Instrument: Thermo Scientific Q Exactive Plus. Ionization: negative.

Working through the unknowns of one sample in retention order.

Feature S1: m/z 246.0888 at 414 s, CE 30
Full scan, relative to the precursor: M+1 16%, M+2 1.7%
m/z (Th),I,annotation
96.9600,48,
116.0504,16,C8H6N-
142.0660,5,C10H8N-
159.0926,5,C10H11N2-
203.0827,100,C11H11N2O2-
Best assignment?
Tentatively 2-(carbamoylamino)-3-(1H-indol-3-yl)propanoic acid, NC(=O)NC(Cc1c[nH]c2ccccc12)C(=O)O (C12H13N3O3, [M-H]-). Likely class: Carboxylic acids and derivatives.
Possible structures for C12H13N3O3 [M-H]- (probability): 0.69 2-(carbamoylamino)-3-(1H-indol-3-yl)propanoic acid, NC(=O)NC(Cc1c[nH]c2ccccc12)C(=O)O; 0.31 other

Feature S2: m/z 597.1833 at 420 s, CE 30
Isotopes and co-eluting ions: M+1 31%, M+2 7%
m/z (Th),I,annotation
167.0350,16,C8H7O4-
209.0456,19,C10H9O5-
239.0555,9,C11H11O6-
315.0883,16,C17H15O6-
357.0982,100,C19H17O7-
387.1086,75,C20H19O8-
417.1192,26,C21H21O9-
459.1299,10,C23H23O10-
477.1412,40,C23H25O11-
597.1830,47,C27H33O15- (precursor)
Identity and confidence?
Tentatively Phloretin + C-Hex, C-Hex, O=C(CCc1ccc(O)cc1)c1c(O)c(C2OC(CO)C(O)C(O)C2O)c(O)c(C2OC(CO)C(O)C(O)C2O)c1O (C27H34O15, [M-H]-).
Possible structures for C27H34O15 [M-H]- (probability): 0.52 Phloretin + C-Hex, C-Hex, O=C(CCc1ccc(O)cc1)c1c(O)c(C2OC(CO)C(O)C(O)C2O)c(O)c(C2OC(CO)C(O)C(O)C2O)c1O; 0.48 other

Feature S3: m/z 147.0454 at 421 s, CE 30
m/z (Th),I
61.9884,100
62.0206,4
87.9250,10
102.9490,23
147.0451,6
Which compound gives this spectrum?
Ion formula probably C9H7O2-. Much of the strong signal is not assigned to this ion. The spectrum may be mixed.

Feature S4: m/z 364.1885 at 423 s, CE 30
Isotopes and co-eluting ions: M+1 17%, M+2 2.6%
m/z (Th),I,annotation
73.0405,4,C2H5N2O-
147.0452,12,C9H7O2-
164.0720,50,C9H10NO2-
168.1150,5,C8H14N3O-
169.0987,10,C8H13N2O2-
186.1248,74,C8H16N3O2-
199.1081,4,C9H15N2O3-
334.1777,84,C17H24N3O4-
335.1816,6,
364.1878,100,C18H26N3O5- (precursor)
Identity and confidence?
Tentatively Leu-Ser-Phe, CC(C)CC(N)C(=O)NC(CO)C(=O)NC(Cc1ccccc1)C(=O)O or a related isomer (C18H27N3O5, [M-H]-). Likely class: Polypeptides.
Possible structures for C18H27N3O5 [M-H]- (probability): 0.19 Leu-Ser-Phe, CC(C)CC(N)C(=O)NC(CO)C(=O)NC(Cc1ccccc1)C(=O)O; 0.10 Ile-Ser-Phe, CCC(C)C(N)C(=O)NC(CO)C(=O)NC(Cc1ccccc1)C(=O)O; 0.71 other

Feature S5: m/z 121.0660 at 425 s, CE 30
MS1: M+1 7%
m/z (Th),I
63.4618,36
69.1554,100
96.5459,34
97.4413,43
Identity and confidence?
Ion formula C8H9O-; adduct and structure open. A better scan would help confirm this. Much of the strong signal is not assigned to this ion.

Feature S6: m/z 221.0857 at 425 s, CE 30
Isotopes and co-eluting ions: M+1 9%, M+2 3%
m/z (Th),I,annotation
133.0692,100,C6H13OS-
221.0854,22,C9H17O4S- (precursor)
What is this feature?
Ion formula probably C9H17O4S-.

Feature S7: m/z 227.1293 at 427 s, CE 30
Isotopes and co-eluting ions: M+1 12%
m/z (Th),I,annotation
57.0344,2,C3H5O-
59.0136,9,C2H3O2-
147.1179,6,C11H15-
165.1281,13,C11H17O-
209.1175,14,C12H17O3-
227.1290,100,C12H19O4- (precursor)
Which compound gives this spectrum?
A weak lead: FA 12:2;O2, C12H20O4, [M-H]-.

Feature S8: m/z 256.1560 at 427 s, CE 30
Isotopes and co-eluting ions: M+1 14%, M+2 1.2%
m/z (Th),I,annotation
114.0559,100,C5H8NO2-
256.1554,50,C13H22NO4- (precursor)
Identity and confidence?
Ion C13H22NO4-, likely [M-H]- of C13H23NO4; structure open.
Possible structures for C13H23NO4 [M-H]- (probability): 0.05 1-(6-ethoxyhexanoyl)pyrrolidine-2-carboxylic acid, CCOCCCCCC(=O)N1CCCC1C(=O)O; 0.05 O=C(O)C1CCCN1C(=O)CCCCCCCO (in silico); 0.90 other

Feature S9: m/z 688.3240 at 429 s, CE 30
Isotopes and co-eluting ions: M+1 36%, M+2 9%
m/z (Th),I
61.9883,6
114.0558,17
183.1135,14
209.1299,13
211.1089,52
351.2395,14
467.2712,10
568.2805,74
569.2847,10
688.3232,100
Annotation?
Formula candidates: C38H46N3O9- 0.38.

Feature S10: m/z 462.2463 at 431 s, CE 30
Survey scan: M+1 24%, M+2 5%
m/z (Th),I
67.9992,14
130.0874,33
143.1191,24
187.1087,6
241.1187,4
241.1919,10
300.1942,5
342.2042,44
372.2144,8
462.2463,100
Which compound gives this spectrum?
Formula candidates: C20H36N3O9- 0.60. The first would be C20H37N3O9 as [M-H]-. Under C20H36N3O9-: main product ions: 372.2144 C17H30N3O6-, 342.2042 C16H28N3O5-, 241.1919 C13H25N2O2-, 241.1187 C11H17N2O4-, 187.1087 C8H15N2O3-, 143.1191 C7H15N2O-, 130.0874 C6H12NO2-.

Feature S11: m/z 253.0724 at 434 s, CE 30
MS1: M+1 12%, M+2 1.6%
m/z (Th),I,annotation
121.0295,100,C7H5O2-
253.0720,25,C12H13O6- (precursor)
What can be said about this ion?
Ion formula probably C12H13O6-.
Possible structures for C12H14O6 [M-H]- (probability): 0.18 4-[2-(2-hydroxyethoxy)ethoxycarbonyl]benzoic acid, O=C(O)c1ccc(C(=O)OCCOCCO)cc1; 0.03 4-(2,4-dihydroxybutoxycarbonyl)benzoic acid, O=C(O)c1ccc(C(=O)OCC(O)CCO)cc1; 0.79 other

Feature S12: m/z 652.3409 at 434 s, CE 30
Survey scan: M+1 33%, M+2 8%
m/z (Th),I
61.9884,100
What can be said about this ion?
Formula candidates: C26H54NO17- 0.35.

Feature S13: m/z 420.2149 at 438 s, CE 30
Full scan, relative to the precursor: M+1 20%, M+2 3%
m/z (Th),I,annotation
68.0062,7,
100.0767,6,C5H10NO-
116.0717,52,C5H10NO2-
119.0503,7,C8H7O-
129.1032,10,C6H13N2O-
197.0934,5,C9H13N2O3-
218.1189,21,C13H16NO2-
244.0981,5,C14H14NO3-
303.1363,6,
420.2146,100,C21H30N3O6- (precursor)
Annotation?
Ion formula probably C21H30N3O6-.

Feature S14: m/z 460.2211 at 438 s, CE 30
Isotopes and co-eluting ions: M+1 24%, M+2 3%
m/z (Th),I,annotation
68.0033,10,
130.0873,62,C6H12NO2-
132.0455,18,C8H6NO-
140.0829,12,C6H10N3O-
155.1196,11,C8H15N2O-
184.0728,10,C7H10N3O3-
196.0728,16,C8H10N3O3-
327.1674,22,C14H23N4O5-
329.1255,29,C16H17N4O4-
460.2205,100,C22H30N5O6- (precursor)
What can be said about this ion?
Ion formula probably C22H30N5O6-.

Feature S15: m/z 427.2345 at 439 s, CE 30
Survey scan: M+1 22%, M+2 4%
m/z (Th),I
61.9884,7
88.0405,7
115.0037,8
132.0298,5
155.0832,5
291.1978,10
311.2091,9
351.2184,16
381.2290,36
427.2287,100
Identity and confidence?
Neutral losses: CH2O2 to 381.2290. Formula candidates: C23H31N4O4- 0.16.

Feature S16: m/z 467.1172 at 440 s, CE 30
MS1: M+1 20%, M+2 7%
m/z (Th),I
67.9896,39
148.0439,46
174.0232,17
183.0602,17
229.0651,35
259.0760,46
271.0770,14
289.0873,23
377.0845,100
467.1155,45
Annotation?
Unassigned.

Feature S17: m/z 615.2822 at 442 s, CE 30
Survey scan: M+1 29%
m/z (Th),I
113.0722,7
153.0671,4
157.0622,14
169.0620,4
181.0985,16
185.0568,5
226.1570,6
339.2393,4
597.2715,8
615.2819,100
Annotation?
Neutral losses: H2O to 597.2715. Formula candidates: C34H39N4O7- 0.32; C32H41F2N4O4S- 0.16.

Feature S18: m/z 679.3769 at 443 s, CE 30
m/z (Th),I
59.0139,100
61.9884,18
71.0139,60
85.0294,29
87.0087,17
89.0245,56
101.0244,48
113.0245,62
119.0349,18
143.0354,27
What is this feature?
Formula candidates: C42H51N2O6- 0.13. The spectrum may be mixed.

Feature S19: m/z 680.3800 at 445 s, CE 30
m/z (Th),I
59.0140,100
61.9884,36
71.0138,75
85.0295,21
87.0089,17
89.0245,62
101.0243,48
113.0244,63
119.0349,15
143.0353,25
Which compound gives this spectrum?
Formula candidates: C39H54NO9- 0.62; C32H59NO12P- 0.28. Under C39H54NO9-: fragments: 143.0353 C6H7O4-, 119.0349 C4H7O4-, 113.0244 C5H5O3-, 101.0243 C4H5O3-, 89.0245 C3H5O3-, 87.0089 C3H3O3-, 85.0295 C4H5O2-, 71.0138 C3H3O2-, 59.0140 C2H3O2-. The spectrum may be mixed.

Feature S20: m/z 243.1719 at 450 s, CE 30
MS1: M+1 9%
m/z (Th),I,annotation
56.9840,2,
64.9957,2,
68.9465,2,
68.9496,4,
104.0932,2,
129.1032,3,C6H13N2O-
130.0873,22,C6H12NO2-
198.7936,2,
199.1818,27,C11H23N2O-
243.1715,100,C12H23N2O3- (precursor)
Which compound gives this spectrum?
Ion C12H23N2O3-, likely [M-H]- of C12H24N2O3; structure open. A better scan would help confirm this.
Possible structures for C12H24N2O3 [M-H]- (probability): 0.22 H-Leu-Ile-OH, CCC(C)C(NC(=O)C(N)CC(C)C)C(=O)O; 0.09 Leucylleucine, CC(C)CC(N)C(=O)NC(CC(C)C)C(=O)O; 0.69 other

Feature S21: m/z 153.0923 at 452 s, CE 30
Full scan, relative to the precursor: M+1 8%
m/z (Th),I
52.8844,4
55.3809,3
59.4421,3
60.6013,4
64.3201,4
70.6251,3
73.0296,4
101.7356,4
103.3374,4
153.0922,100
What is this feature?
Ion formula C9H13O2-; adduct and structure open. A better scan would help confirm this.

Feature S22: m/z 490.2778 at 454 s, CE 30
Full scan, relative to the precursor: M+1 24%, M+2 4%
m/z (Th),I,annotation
67.9425,4,
116.0716,69,C5H10NO2-
185.1659,23,C10H21N2O-
194.1192,4,C11H16NO2-
229.1563,4,C11H21N2O3-
269.2232,5,C15H29N2O2-
328.2245,9,C16H30N3O4-
370.2347,48,C18H32N3O5-
400.2463,10,
490.2778,100,C22H40N3O9- (precursor)
What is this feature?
Ion formula probably C22H40N3O9-.

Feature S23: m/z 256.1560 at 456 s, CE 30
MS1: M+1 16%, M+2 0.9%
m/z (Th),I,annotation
114.0561,100,C5H8NO2-
256.1558,37,C13H22NO4- (precursor)
What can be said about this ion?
Ion formula probably C13H22NO4-.

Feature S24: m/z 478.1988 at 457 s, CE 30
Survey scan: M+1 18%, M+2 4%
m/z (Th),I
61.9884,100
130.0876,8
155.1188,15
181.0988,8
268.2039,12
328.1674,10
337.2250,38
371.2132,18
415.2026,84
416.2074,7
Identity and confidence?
Not annotated.

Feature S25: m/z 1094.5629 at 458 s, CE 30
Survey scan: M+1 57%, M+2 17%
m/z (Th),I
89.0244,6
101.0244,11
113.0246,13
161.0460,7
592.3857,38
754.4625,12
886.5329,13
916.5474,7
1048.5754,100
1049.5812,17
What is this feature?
Unknown.

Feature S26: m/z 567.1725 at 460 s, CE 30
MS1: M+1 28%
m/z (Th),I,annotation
85.0295,31,C4H5O2-
123.0452,8,C7H7O2-
125.0244,9,C6H5O3-
129.0195,7,C5H5O4-
167.0350,65,C8H7O4-
179.0356,6,C9H7O4-
273.0769,100,C15H13O5-
274.0809,5,
371.0627,4,C15H15O11-
567.1726,47,C26H31O14- (precursor)
What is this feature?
Tentatively O=C(CCc1ccc(O)cc1)c1c(O)cc(O)cc1OC1OC(CO)C(O)C(O)C1OC1OCC(O)C(O)C1O or a related isomer (C26H32O14, [M-H]-). Likely class: Flavonoids.

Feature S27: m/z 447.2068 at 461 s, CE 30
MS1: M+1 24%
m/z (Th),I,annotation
57.8920,2,
61.9607,2,
61.9883,2,
96.9601,24,HO4S-
193.0439,2,
300.0287,3,
301.0364,4,
447.2061,100,C21H35O8S- (precursor)
Best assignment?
Ion formula probably C21H35O8S-. A better scan would help confirm this.

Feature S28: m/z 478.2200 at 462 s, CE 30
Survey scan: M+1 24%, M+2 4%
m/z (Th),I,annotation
67.9687,7,
130.0872,25,C6H12NO2-
142.0663,6,C10H8N-
156.0665,7,C7H10NO3-
199.1089,6,C9H15N2O3-
310.1564,6,C18H20N3O2-
328.1672,27,C18H22N3O3-
340.1675,10,
415.2021,5,
478.2192,100,C23H32N3O8- (precursor)
Annotation?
Ion formula probably C23H32N3O8-.

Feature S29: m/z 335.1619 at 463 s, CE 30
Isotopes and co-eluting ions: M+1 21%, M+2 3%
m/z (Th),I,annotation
97.0168,6,
112.0405,5,C5H6NO2-
122.0612,26,C7H8NO-
124.0768,32,C7H10NO-
134.0612,32,C8H8NO-
136.0770,51,C8H10NO-
138.0926,7,C8H12NO-
216.1400,9,C14H18NO-
259.1451,100,C15H19N2O2-
303.1346,24,C16H19N2O4-
What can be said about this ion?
Ion C17H23N2O5-, likely [M-H]- of C17H24N2O5; structure open.

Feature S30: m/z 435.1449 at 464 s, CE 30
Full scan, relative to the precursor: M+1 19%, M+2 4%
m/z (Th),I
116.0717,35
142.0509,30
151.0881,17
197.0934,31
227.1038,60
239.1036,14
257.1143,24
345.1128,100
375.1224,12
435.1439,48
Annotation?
Neutral losses: C2H4O2 to 375.1224.
